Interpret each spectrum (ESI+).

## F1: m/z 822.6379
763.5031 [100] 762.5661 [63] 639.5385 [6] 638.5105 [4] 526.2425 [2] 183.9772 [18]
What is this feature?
Best ion formula, uncertain: C48H89NO7P+. This scan alone may not settle the call. Some main peaks are unassigned, so the spectrum may be mixed. It comes off at 22.9 min.

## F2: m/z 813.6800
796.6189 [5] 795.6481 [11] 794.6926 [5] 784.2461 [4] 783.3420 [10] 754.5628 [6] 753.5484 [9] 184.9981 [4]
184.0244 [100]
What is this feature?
Best ion formula, uncertain: C47H94N2O6P+. This scan alone may not settle the call. It comes off at 22.9 min.

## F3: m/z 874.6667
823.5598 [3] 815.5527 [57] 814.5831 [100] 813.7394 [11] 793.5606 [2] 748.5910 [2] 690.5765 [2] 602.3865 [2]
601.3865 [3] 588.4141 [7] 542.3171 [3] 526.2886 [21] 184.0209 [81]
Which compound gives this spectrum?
Best ion formula, uncertain: C52H93NO7P+. This scan alone may not settle the call. Some main peaks are unassigned, so the spectrum may be mixed. It comes off at 23.0 min.

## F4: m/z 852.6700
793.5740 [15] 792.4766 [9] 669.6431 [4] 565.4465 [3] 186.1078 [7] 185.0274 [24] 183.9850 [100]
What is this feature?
Best ion formula, uncertain: C50H93NO7P+. The selected precursor is its M+2 isotope peak. It comes off at 23.0 min.

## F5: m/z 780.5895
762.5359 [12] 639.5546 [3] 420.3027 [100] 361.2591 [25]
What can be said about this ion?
Best ion formula, uncertain: C45H83NO7P+. This scan alone may not settle the call. (p = 0.68). It comes off at 23.1 min.

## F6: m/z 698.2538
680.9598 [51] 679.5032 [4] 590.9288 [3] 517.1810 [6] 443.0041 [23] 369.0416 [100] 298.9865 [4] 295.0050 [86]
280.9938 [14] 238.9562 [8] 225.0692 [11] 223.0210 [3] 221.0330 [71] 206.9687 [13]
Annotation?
Likely siloxane background ion. This scan alone may not settle the call. (p = 0.93). It comes off at 23.1 min.

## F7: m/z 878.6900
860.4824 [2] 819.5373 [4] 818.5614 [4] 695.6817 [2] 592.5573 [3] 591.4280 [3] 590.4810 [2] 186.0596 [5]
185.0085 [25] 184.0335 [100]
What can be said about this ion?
Best ion formula, uncertain: C52H95NO7P+. The selected precursor is its M+2 isotope peak. It comes off at 23.1 min.

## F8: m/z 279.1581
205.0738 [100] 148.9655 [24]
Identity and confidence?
Composition C16H23O4+; not identified further. This scan alone may not settle the call. Some main peaks are unassigned, so the spectrum may be mixed. It comes off at 23.3 min.

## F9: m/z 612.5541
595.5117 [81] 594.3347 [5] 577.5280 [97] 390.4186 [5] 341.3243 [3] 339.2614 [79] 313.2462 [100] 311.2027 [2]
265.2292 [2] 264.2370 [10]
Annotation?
Best ion formula, uncertain: C37H74NO5+. Some main peaks are unassigned, so the spectrum may be mixed. It comes off at 23.4 min.

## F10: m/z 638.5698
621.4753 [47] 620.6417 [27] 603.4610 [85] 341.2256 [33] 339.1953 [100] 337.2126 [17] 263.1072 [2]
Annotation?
Best ion formula, uncertain: C39H76NO5+. This scan alone may not settle the call. Some main peaks are unassigned, so the spectrum may be mixed. It comes off at 23.5 min.

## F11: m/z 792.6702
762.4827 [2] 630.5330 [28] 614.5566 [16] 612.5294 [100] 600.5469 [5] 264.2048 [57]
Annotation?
Composition C48H90NO7+; not identified further. This scan alone may not settle the call. It comes off at 23.5 min.

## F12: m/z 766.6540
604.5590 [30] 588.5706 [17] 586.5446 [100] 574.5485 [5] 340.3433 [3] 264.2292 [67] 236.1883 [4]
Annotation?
Composition C46H88NO7+; not identified further. This scan alone may not settle the call. It comes off at 23.6 min.

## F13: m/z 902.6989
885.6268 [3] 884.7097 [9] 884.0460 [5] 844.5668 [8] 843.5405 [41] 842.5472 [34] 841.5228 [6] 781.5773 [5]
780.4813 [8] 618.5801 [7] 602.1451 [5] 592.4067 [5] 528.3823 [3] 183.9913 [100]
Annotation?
Best ion formula, uncertain: C54H97NO7P+. This scan alone may not settle the call. (p = 0.79). It comes off at 23.7 min.
Peak assignments: 183.9913 C7H5O4P+•; 618.5801 C40H76NO3+

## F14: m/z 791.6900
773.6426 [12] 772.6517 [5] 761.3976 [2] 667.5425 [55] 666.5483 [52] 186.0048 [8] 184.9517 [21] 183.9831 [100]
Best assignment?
Best ion formula, uncertain: C45H94N2O6P+. The selected precursor is its M+2 isotope peak. It comes off at 23.7 min.

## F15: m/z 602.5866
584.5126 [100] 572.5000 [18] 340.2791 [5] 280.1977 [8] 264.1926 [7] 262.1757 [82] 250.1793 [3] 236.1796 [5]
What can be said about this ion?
Composition C40H76NO2+; not identified further. This scan alone may not settle the call. Some main peaks are unassigned, so the spectrum may be mixed. It comes off at 23.7 min.

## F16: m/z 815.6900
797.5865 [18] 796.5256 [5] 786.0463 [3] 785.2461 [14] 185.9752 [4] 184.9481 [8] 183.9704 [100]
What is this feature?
Best ion formula, uncertain: C47H94N2O6P+. The selected precursor is its M+2 isotope peak. It comes off at 23.9 min.

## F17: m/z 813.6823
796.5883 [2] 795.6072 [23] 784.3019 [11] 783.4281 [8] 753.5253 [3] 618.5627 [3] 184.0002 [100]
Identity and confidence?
C47H94N2O6P+; most likely C47H93N2O6P as [M+H]+. No structure assigned. This scan alone may not settle the call. (p = 0.76). It comes off at 23.9 min.
Peak assignments: 184.0002 C3H7NO6P+

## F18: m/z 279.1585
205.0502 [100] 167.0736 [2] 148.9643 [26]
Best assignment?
Best ion formula, uncertain: C16H23O4+. Some main peaks are unassigned, so the spectrum may be mixed. It comes off at 24.0 min.

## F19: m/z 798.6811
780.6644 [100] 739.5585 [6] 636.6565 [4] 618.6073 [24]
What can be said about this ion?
Composition C47H92NO8+; not identified further. This scan alone may not settle the call. It comes off at 24.0 min.

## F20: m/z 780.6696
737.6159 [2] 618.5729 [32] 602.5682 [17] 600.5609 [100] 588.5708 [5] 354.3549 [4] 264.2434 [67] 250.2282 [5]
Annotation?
C47H90NO7+; most likely C47H91NO8 as [M+H-H2O]+. No structure assigned. Likely class: Sphingolipids. This scan alone may not settle the call. (p = 0.92). It comes off at 24.0 min.
Peak assignments: 588.5708 C39H74NO2+ loss of C8H16O5; 600.5609 C44H72+•; 618.5729 C44H74O+•

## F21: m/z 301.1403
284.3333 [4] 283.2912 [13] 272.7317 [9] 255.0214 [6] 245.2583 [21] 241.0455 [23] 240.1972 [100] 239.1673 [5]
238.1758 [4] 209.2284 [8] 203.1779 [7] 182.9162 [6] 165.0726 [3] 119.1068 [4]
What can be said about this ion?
Composition C16H22NaO4+; not identified further. This ion alone may not settle the call. Some main peaks are unassigned, so the spectrum may be mixed. It comes off at 24.0 min.

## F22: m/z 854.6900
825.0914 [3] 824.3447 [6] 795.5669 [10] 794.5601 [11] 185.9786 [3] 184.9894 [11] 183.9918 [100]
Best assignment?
Best ion formula, uncertain: C50H95NO7P+. The selected precursor is its M+2 isotope peak. (p = 0.73). It comes off at 24.1 min.

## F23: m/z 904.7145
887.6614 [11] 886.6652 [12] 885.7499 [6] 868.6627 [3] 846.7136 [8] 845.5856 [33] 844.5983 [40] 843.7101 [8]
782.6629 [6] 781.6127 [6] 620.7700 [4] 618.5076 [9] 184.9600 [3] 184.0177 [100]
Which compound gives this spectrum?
Best ion formula, uncertain: C54H99NO7P+. This scan alone may not settle the call. Some main peaks are unassigned, so the spectrum may be mixed. It comes off at 24.1 min.

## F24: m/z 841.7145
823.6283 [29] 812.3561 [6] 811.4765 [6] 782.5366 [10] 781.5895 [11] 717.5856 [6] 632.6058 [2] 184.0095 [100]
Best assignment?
Best ion formula, uncertain: C49H98N2O6P+. This scan alone may not settle the call. Some main peaks are unassigned, so the spectrum may be mixed. It comes off at 24.2 min.

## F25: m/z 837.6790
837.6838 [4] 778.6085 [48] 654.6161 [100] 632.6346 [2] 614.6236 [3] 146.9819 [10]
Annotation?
Probably SM 42:1;O2, C47H95N2O6P, as [M+Na]+. (p = 0.83). It comes off at 24.3 min.
Peak assignments: 146.9819 C2H5NaO4P+; 778.6085 C44H86NNaO6P+ loss of C3H9N; 837.6838 C47H95N2NaO6P+ precursor

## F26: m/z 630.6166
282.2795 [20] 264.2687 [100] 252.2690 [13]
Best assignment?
Tentatively the lipid Cer 42:2;O2 (C42H81NO3, [M+H-H2O]+). (p = 0.67). It comes off at 24.4 min.
Peak assignments: 252.2690 C17H34N+; 264.2687 C18H34N+; 282.2795 C18H36NO+

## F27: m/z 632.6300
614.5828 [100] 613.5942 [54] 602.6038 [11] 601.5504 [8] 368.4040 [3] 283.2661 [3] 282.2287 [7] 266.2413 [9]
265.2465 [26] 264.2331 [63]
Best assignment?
Composition C42H82NO2+; not identified further. This scan alone may not settle the call. Some main peaks are unassigned, so the spectrum may be mixed. It comes off at 24.5 min.

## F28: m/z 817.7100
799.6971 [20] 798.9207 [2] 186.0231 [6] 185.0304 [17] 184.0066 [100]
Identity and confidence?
Best ion formula, uncertain: C47H98N2O6P+. This scan alone may not settle the call. It comes off at 24.5 min.

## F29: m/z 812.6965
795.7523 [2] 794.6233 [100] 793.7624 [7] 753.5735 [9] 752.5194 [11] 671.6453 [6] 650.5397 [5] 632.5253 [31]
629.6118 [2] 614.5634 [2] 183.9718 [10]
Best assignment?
Best ion formula, uncertain: C48H94NO8+. This scan alone may not settle the call. Some main peaks are unassigned, so the spectrum may be mixed. It comes off at 24.6 min.

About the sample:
Organism or sample type: Homo sapiens
Acquired on: LTQ Velos ETD
Preparation in this study: Plasma extracted with MPLEx (chloroform/methanol 2:1); lipids analysed by UPLC CSH column, ESI positive mode, Velos-ETD Orbitrap with HCD/CID fragmentation.
Sample metadata: clinical group: undiagnosed disease network participant (proband or relative); method: LC-MS/MS lipidomics, positive mode; material: blood plasma
Title: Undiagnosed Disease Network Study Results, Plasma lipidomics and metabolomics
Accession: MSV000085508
